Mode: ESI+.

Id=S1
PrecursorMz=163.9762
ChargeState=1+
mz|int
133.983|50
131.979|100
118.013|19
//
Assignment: Probably not a sample metabolite as such: nickel adduct ion, NiC7H6O+. This scan alone may not settle the call. Eluted at 20 s.

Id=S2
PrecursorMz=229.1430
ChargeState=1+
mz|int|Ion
211.132|100|C12H19O3+ (H2O lost)
193.117|11|
147.038|38|
141.112|4|
129.060|36|
111.072|7|
//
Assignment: Ion formula probably C12H21O4+. This scan alone may not settle the call. Eluted at 20 s.

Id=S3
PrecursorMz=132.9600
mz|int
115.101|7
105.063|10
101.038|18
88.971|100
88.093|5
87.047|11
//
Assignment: Likely inorganic or metal-containing ion. This scan alone may not settle the call. Eluted at 18 s.

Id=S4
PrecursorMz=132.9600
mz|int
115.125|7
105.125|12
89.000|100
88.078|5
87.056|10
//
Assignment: Likely inorganic or metal-containing ion. This scan alone may not settle the call. Eluted at 21 s.

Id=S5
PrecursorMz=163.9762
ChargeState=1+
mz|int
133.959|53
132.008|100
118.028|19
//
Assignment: Likely inorganic or metal-containing ion. This scan alone may not settle the call. Eluted at 17 s.

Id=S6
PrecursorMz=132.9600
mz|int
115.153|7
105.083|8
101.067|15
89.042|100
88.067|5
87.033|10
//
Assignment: Likely inorganic or metal-containing ion. This scan alone may not settle the call. Eluted at 19 s.

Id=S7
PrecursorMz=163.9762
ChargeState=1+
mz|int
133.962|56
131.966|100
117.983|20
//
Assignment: Likely inorganic or metal-containing ion. This scan alone may not settle the call. Eluted at 21 s.

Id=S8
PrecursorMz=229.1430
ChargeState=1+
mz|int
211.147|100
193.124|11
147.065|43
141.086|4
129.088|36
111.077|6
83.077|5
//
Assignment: Ion formula probably C12H21O4+. This scan alone may not settle the call. Some main peaks are unassigned, so the spectrum may be mixed. Eluted at 16 s.

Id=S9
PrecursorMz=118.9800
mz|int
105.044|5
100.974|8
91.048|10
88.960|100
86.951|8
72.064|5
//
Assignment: Likely inorganic or metal-containing ion. This scan alone may not settle the call. Eluted at 16 s.

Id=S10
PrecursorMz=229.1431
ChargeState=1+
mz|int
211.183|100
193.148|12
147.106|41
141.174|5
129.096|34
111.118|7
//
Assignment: Ion formula probably C12H21O4+. This scan alone may not settle the call. Some main peaks are unassigned, so the spectrum may be mixed. Eluted at 17 s.

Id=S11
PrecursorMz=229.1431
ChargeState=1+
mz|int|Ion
211.133|100|C12H19O3+ (H2O lost)
193.141|11|
147.055|39|
141.134|5|
129.092|33|C7H13O2+ (C5H8O2 lost)
111.107|7|
//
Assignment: Ion formula probably C12H21O4+. This scan alone may not settle the call. Eluted at 19 s.

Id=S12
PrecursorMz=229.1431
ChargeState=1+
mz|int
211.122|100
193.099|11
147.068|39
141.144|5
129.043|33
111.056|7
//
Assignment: Ion formula probably C12H21O4+. This scan alone may not settle the call. Some main peaks are unassigned, so the spectrum may be mixed. Eluted at 21 s.

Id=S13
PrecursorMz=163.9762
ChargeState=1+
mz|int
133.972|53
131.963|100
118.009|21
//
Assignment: Likely inorganic or metal-containing ion. This scan alone may not settle the call. Eluted at 18 s.

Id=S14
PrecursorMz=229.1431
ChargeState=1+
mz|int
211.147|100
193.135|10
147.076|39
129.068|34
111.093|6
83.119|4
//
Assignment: Ion formula probably C12H21O4+. This scan alone may not settle the call. Some main peaks are unassigned, so the spectrum may be mixed. Eluted at 18 s.

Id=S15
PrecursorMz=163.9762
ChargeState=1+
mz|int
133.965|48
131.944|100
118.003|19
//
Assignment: Likely inorganic or metal-containing ion. This scan alone may not settle the call. Eluted at 19 s.

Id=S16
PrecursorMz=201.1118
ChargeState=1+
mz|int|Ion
183.102|98|C10H15O3+ (H2O lost)
173.072|6|
168.997|16|
156.978|5|
155.088|6|
147.072|7|
129.079|100|
111.080|32|C7H11O+ (C3H6O3 lost)
//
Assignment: Ion formula probably C10H17O4+. This scan alone may not settle the call. Eluted at 21 s.

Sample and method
Organism or sample type: Homo sapiens
Mass spectrometer: LTQ Orbitrap Velos (Thermo Scientific)
Preparation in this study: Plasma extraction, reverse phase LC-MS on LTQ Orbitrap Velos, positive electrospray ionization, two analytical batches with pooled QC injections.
Run details: material: maternal plasma
Title: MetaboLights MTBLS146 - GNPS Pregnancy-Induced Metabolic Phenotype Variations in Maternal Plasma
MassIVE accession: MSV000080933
